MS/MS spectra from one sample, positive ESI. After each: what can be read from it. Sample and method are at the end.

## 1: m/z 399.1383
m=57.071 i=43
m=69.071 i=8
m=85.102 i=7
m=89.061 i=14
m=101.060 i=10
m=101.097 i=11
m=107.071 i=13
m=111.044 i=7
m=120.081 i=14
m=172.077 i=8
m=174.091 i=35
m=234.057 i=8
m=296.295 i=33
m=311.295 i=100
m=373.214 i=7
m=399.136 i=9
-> Small ions: 120.081 C8H10N+, 107.071 C4H11O3+, 101.097 C6H13O+, 89.061 C4H9O2+, 85.102 C6H13+, 69.071 C5H9+, 57.071 C4H9+. RT = 38.8 min

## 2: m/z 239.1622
m=57.071 i=75 = C4H9+
m=62.956 i=23
m=69.070 i=25 = C5H9+
m=71.086 i=71 = C5H11+
m=72.045 i=19
m=74.874 i=24
m=81.070 i=22 = C6H9+
m=85.102 i=17 = C6H13+
m=95.086 i=76 = C7H11+
m=105.034 i=34
m=105.040 i=19
m=109.101 i=27 = C8H13+
m=157.829 i=20
m=163.076 i=39
m=221.072 i=32
m=222.041 i=25
m=239.162 i=100 = precursor
-> Tentative composition C12H24NaO3+. The call may need more than this one scan. RT = 38.6 min

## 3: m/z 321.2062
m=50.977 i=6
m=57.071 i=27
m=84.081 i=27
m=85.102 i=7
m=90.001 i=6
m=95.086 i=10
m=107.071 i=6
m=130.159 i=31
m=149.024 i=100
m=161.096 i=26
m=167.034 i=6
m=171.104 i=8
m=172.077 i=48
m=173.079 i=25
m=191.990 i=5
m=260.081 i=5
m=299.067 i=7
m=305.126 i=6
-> Small ions: 130.159 C8H20N+, 107.071 C4H11O3+, 95.086 C7H11+, 85.102 C6H13+, 84.081 C5H10N+, 57.071 C4H9+. RT = 38.6 min

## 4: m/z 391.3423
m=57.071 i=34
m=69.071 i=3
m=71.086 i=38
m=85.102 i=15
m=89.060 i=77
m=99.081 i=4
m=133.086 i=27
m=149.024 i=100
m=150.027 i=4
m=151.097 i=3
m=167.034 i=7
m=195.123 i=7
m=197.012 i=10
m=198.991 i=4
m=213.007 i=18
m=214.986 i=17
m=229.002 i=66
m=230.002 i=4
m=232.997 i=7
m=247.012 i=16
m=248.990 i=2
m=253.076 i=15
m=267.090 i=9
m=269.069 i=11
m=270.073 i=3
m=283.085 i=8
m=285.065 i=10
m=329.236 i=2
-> Likely formula C22H46O5 ([M+H]+, ion C22H47O5+). RT = 38.7 min

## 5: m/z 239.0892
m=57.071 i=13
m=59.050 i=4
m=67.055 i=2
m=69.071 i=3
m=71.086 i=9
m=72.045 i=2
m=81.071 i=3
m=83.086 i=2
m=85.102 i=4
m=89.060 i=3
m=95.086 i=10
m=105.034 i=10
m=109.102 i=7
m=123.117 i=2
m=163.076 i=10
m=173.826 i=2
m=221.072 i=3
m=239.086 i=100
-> Small ions: 109.102 C8H13+, 95.086 C7H11+, 89.060 C4H9O2+, 85.102 C6H13+, 83.086 C6H11+, 81.071 C6H9+, 72.045 C3H6NO+, 71.086 C5H11+, 69.071 C5H9+, 67.055 C5H7+, 59.050 C3H7O+, 57.071 C4H9+. RT = 38.7 min

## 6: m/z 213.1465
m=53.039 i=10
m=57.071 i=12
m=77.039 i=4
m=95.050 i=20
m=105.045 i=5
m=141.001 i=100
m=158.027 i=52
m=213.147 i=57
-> Small ions: 57.071 C4H9+. RT = 38.8 min

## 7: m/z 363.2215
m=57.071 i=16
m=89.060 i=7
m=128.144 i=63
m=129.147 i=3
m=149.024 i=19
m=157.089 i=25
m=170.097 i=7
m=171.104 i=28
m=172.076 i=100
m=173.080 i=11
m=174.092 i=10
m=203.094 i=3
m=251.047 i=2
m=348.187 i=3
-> Small ions: 128.144 C8H18N+, 89.060 C4H9O2+, 57.071 C4H9+. RT = 38.8 min

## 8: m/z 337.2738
m=57.071 i=100 = C4H9+
m=69.070 i=27 = C5H9+
m=71.086 i=30 = C5H11+
m=83.086 i=26 = C6H11+
m=95.086 i=36 = C7H11+
m=97.102 i=57 = C7H13+
m=109.102 i=43 = C8H13+
m=118.065 i=31
m=123.118 i=38 = C9H15+
m=130.160 i=30
m=135.118 i=34 = C10H15+
m=143.074 i=27
m=168.983 i=23
m=172.116 i=28
m=204.088 i=28
m=331.111 i=28
-> Tentative composition C21H37O3+. RT = 38.8 min

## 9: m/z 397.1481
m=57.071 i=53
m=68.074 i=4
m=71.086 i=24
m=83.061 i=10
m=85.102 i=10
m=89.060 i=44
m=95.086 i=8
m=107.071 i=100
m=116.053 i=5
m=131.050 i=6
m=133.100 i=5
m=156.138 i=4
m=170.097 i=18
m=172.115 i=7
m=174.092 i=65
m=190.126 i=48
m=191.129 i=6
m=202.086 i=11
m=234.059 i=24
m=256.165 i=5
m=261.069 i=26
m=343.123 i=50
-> Small ions: 107.071 C4H11O3+, 95.086 C7H11+, 89.060 C4H9O2+, 85.102 C6H13+, 83.061 C4H7N2+, 71.086 C5H11+, 57.071 C4H9+. RT = 38.7 min

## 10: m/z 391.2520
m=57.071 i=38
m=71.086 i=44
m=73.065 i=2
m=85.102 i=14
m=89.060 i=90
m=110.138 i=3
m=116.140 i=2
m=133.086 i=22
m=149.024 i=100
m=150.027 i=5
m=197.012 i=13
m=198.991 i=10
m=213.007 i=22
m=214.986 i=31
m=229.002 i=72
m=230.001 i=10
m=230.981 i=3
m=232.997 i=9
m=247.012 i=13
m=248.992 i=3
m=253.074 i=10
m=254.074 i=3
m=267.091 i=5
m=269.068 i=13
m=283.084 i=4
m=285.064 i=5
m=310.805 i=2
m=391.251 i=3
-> Small ions: 89.060 C4H9O2+, 85.102 C6H13+, 71.086 C5H11+, 57.071 C4H9+. RT = 38.7 min

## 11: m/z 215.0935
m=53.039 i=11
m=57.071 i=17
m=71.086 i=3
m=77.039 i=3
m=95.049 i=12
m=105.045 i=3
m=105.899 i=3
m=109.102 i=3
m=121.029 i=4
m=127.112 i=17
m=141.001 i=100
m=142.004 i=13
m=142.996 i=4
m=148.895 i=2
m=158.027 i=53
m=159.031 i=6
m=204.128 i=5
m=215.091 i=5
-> Precursor loses C6H10O5 to 53.039. Small ions: 127.112 C8H15O+, 95.049 C6H7O+, 57.071 C4H9+, 53.039 C4H5+. RT = 38.6 min

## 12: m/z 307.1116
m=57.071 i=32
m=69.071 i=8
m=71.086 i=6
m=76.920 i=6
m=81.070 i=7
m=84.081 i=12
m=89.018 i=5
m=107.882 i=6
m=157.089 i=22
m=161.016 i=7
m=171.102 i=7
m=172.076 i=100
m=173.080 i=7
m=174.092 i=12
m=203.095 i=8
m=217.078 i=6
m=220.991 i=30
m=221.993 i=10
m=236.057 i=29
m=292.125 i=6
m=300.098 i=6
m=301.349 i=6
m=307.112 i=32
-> Small ions: 84.081 C5H10N+, 81.070 C6H9+, 71.086 C5H11+, 69.071 C5H9+, 57.071 C4H9+. RT = 38.7 min

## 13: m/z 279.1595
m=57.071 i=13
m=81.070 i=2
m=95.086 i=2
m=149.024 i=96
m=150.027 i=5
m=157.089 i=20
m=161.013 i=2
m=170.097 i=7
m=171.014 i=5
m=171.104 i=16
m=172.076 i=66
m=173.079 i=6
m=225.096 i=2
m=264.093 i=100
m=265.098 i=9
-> Likely formula C16H22O4 ([M+H]+, ion C16H23O4+). RT = 38.7 min

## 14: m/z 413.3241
m=69.070 i=7 = C5H9+
m=107.071 i=13 = C4H11O3+
m=145.026 i=6
m=305.156 i=5
m=311.295 i=7 = C20H39O2+
m=413.325 i=100 = precursor
-> Likely formula C22H46O5 ([M+Na]+, ion C22H46NaO5+). Another ion of the same compound would help confirm this. RT = 38.6 min

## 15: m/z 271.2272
m=57.071 i=38 = C4H9+
m=69.071 i=73 = C5H9+
m=71.086 i=32 = C5H11+
m=72.045 i=22
m=81.071 i=43 = C6H9+
m=83.086 i=29 = C6H11+
m=95.086 i=78 = C7H11+
m=97.102 i=38 = C7H13+
m=109.101 i=80 = C8H13+
m=123.118 i=36 = C9H15+
m=135.117 i=21 = C10H15+
m=147.081 i=100
m=193.782 i=17
m=205.204 i=17
m=229.158 i=43
m=240.232 i=41
m=268.983 i=19
m=269.010 i=18
-> Ion formula C16H31O3+; adduct and structure open. RT = 38.8 min

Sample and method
Source given for the study: environmental samples
Material: fracking fluid
Method: amino acid targeted analysis
Title: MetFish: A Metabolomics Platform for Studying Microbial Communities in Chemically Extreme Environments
Tags: metabolomics, high-salt samples, microbial communities
